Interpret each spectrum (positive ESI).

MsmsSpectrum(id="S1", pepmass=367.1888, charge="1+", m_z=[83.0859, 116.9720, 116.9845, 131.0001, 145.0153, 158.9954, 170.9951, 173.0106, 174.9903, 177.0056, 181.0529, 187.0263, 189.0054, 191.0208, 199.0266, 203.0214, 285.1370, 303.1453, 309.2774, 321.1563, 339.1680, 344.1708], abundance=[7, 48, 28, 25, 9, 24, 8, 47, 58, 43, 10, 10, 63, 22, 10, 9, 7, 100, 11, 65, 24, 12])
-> Small ions: 83.0859 C6H11+. Elutes at 453 s.

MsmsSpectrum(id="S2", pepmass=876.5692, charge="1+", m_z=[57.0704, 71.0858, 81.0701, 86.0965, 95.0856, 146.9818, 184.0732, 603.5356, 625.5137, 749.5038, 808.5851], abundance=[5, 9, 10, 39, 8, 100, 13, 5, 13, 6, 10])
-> Small ions: 95.0856 C7H11+, 86.0965 C5H12N+, 81.0701 C6H9+, 71.0858 C5H11+, 57.0704 C4H9+. Elutes at 460 s.

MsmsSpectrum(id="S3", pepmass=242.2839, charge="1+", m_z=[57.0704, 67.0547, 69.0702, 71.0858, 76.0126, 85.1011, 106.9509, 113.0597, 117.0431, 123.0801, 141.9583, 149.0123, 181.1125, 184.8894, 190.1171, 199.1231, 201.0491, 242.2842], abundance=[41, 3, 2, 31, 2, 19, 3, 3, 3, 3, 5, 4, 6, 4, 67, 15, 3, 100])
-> Ion formula C16H36N+; adduct and structure open. Class: Organonitrogen compounds. (p = 1.00). Elutes at 450 s.
Assigned peaks: 242.2842 C16H36N+ (precursor); 85.1011 C6H13+; 71.0858 C5H11+; 57.0704 C4H9+

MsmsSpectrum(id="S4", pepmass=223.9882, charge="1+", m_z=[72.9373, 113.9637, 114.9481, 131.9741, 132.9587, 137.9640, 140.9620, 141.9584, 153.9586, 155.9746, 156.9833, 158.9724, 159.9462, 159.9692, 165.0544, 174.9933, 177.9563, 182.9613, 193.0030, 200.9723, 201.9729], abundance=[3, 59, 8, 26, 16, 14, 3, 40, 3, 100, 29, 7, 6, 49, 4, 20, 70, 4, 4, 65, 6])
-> Likely inorganic or metal-containing ion. (p = 0.80). Elutes at 458 s.

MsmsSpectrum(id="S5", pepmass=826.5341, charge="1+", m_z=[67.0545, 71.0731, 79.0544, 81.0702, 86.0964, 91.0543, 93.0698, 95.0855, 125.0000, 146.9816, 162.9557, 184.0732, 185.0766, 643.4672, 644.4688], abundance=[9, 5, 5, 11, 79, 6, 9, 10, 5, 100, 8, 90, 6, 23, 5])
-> Tentative composition C46H78NNaO8P+. Class: Glycerophospholipids. (p = 0.84). Elutes at 450 s.
Assigned peaks: 146.9816 C2H5NaO4P+; 95.0855 C7H11+; 93.0698 C7H9+; 91.0543 C7H7+; 86.0964 C5H12N+; 81.0702 C6H9+; 79.0544 C6H7+; 67.0545 C5H7+

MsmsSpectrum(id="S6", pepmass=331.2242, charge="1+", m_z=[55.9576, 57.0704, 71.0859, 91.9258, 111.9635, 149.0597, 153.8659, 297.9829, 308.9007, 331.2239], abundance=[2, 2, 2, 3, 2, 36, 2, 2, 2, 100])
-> Tentative composition C19H32NaO3+. This ion alone may not settle the call. (p = 0.70). Elutes at 453 s.
Assigned peaks: 331.2239 C19H32NaO3+ (precursor); 149.0597 C9H9O2+; 71.0859 C5H11+; 57.0704 C4H9+

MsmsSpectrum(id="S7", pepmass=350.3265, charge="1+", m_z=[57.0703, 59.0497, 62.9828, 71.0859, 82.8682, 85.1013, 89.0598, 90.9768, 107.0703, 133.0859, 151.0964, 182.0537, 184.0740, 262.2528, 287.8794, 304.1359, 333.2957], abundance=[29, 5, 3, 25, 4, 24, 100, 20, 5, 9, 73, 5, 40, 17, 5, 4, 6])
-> Small ions: 151.0964 C6H15O4+, 133.0859 C6H13O3+, 89.0598 C4H9O2+, 85.1013 C6H13+, 71.0859 C5H11+, 57.0703 C4H9+. Elutes at 456 s.

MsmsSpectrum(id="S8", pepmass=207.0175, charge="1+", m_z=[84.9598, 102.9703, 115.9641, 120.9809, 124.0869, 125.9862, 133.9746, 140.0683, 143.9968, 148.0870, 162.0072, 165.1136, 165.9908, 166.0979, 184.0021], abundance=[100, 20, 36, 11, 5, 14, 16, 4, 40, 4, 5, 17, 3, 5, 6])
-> Likely inorganic or metal-containing ion. (p = 0.80). Elutes at 462 s.

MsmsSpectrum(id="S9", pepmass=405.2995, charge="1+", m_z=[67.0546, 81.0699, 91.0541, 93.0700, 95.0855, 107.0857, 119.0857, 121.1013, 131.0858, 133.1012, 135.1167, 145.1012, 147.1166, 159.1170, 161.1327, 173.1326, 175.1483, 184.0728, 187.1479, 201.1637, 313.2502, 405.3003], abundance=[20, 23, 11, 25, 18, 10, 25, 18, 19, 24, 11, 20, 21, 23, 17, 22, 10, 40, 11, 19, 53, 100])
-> Small ions: 173.1326 C13H17+, 161.1327 C12H17+, 159.1170 C12H15+, 147.1166 C11H15+, 145.1012 C11H13+, 135.1167 C10H15+, 133.1012 C10H13+, 131.0858 C10H11+, 121.1013 C9H13+, 119.0857 C9H11+, 107.0857 C8H11+, 95.0855 C7H11+, 93.0700 C7H9+, 91.0541 C7H7+, 81.0699 C6H9+, 67.0546 C5H7+. Elutes at 453 s.

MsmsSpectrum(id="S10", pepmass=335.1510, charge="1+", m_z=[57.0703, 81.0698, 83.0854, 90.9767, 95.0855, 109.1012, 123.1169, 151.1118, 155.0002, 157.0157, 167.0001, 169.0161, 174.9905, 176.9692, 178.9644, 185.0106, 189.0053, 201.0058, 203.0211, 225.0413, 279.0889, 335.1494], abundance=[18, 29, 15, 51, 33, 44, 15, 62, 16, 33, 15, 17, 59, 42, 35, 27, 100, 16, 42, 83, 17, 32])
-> Likely nickel adduct ion: NiC16H27N3O+. A better scan would help confirm this. (p = 0.64). Elutes at 452 s.

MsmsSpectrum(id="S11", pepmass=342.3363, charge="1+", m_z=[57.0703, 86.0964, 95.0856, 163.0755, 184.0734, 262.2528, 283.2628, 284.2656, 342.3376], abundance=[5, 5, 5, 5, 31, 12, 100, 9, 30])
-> Losses from the precursor: C3H9N to 283.2628. Small ions: 95.0856 C7H11+, 86.0964 C5H12N+, 57.0703 C4H9+. Elutes at 456 s.

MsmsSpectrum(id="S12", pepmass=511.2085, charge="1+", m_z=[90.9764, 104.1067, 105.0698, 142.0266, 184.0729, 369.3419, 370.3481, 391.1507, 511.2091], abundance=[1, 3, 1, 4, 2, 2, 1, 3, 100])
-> Small ions: 105.0698 C8H9+, 104.1067 C5H14NO+. Elutes at 449 s.

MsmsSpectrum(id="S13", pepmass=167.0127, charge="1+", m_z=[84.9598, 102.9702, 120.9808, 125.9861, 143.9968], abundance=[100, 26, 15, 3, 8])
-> Likely inorganic or metal-containing ion. (p = 0.80). Elutes at 448 s.

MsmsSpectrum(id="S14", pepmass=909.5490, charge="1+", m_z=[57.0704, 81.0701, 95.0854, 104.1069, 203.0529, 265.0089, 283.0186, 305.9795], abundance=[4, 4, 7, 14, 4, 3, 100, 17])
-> Likely formula C47H83O13P ([M+Na]+, ion C47H83NaO13P+). A better scan would help confirm this. (p = 0.74). Elutes at 460 s.
Assigned peaks: 283.0186 C6H13NaO9P+; 95.0854 C7H11+; 57.0704 C4H9+

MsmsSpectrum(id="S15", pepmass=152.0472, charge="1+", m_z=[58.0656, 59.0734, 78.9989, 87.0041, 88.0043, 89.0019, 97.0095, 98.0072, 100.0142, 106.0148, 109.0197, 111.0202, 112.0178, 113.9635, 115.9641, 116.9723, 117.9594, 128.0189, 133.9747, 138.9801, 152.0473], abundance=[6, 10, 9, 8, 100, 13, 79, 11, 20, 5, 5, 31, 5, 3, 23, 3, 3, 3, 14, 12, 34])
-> Tentative composition C6H11KNO+. This ion alone may not settle the call. Some main peaks are unassigned, so the spectrum may be mixed. Elutes at 461 s.

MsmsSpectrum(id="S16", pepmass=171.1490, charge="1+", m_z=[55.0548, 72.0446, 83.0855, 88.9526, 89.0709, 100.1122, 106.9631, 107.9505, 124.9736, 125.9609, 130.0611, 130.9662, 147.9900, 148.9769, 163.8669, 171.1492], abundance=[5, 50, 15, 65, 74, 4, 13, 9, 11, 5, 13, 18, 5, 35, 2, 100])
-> Likely formula C9H18N2O ([M+H]+, ion C9H19N2O+). Elutes at 457 s.

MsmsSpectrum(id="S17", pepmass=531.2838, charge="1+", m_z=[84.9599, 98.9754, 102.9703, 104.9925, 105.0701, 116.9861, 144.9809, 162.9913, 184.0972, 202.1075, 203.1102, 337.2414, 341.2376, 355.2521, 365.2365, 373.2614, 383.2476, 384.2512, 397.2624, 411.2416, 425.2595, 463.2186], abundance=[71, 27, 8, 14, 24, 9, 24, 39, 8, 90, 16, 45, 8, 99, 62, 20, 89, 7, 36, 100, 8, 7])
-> Tentative composition C25H49KO7P+. This ion alone may not settle the call. (p = 0.62). Elutes at 454 s.
Assigned peaks: 425.2595 C22H43KO3P+; 411.2416 C21H41KO3P+; 162.9913 C3H9KO3P+; 105.0701 C8H9+

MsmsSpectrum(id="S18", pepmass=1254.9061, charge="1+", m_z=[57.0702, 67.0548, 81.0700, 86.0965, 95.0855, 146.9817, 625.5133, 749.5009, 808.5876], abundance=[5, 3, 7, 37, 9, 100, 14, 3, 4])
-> Small ions: 95.0855 C7H11+, 86.0965 C5H12N+, 81.0700 C6H9+. Elutes at 456 s.

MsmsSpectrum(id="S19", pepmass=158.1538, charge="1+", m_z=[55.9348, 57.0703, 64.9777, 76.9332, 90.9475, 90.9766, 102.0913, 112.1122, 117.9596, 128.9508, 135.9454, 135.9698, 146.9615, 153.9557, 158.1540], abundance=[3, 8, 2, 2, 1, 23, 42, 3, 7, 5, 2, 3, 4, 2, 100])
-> Likely formula C9H19NO ([M+H]+, ion C9H20NO+). A better scan would help confirm this. (p = 0.83). Elutes at 461 s.
Ranked candidates for C9H19NO [M+H]+: 3-methyl-N-(2-methylpropyl)butanamide, CC(C)CNC(=O)CC(C)C: 0.05; N-(2-methylpropyl)pentanamide, CCCCC(=O)NCC(C)C: 0.05; N,N-dibutylformamide, CCCCN(C=O)CCCC: 0.04; something else: 0.86
Assigned peaks: 158.1540 C9H20NO+ (precursor); 112.1122 C7H14N+ (loss of C2H6O); 102.0913 C5H12NO+ (loss of C4H8); 57.0703 C4H9+

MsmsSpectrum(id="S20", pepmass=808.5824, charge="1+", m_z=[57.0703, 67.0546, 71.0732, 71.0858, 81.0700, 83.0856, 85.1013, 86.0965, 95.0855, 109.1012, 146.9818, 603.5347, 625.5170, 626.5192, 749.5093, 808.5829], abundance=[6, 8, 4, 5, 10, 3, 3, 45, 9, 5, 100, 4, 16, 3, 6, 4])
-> Likely formula C44H84NO8P ([M+Na]+, ion C44H84NNaO8P+). Class: Glycerophospholipids. (p = 0.73). Elutes at 453 s.
Assigned peaks: 808.5829 C44H84NNaO8P+ (precursor); 749.5093 C41H75NaO8P+ (loss of C3H9N); 146.9818 C2H5NaO4P+; 109.1012 C8H13+; 95.0855 C7H11+; 86.0965 C5H12N+; 81.0700 C6H9+; 71.0858 C5H11+; 67.0546 C5H7+; 57.0703 C4H9+

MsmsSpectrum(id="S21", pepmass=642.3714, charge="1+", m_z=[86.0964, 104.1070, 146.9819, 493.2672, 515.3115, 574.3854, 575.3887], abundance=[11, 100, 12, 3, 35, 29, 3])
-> Small ions: 104.1070 C5H14NO+, 86.0964 C5H12N+. Elutes at 456 s.

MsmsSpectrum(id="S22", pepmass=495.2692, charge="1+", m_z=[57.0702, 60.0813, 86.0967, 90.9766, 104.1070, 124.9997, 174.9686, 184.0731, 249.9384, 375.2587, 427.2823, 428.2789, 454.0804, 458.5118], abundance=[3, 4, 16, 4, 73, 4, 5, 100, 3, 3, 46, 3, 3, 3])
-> Small ions: 104.1070 C5H14NO+, 86.0967 C5H12N+. Elutes at 454 s.
